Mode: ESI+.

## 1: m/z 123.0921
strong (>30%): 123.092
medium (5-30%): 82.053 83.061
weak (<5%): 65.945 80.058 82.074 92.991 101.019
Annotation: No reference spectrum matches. Tentative formulas, best first: C7H11N2+ 0.46. Small ions: 83.061 C4H7N2+. Retention 15.1 min.

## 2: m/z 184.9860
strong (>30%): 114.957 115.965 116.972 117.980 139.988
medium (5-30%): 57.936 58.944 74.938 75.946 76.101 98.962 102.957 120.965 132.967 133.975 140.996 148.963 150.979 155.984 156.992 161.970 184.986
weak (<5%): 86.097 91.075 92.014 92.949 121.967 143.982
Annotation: Likely inorganic or metal-containing ion. Estimated probability 0.80. Retention 15.2 min.

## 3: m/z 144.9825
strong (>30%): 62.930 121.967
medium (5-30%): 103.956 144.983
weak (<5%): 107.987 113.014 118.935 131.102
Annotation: Likely inorganic or metal-containing ion. Estimated probability 0.80. Retention 15.2 min.

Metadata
MS platform: Q Exactive
Preparation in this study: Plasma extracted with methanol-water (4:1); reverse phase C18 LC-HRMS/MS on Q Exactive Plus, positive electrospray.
Method: C18 positive, Q Exactive Plus
Run type: pooled QC
Dataset: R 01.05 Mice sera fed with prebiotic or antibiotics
Keywords: C57Bl/6, Mice, plasma
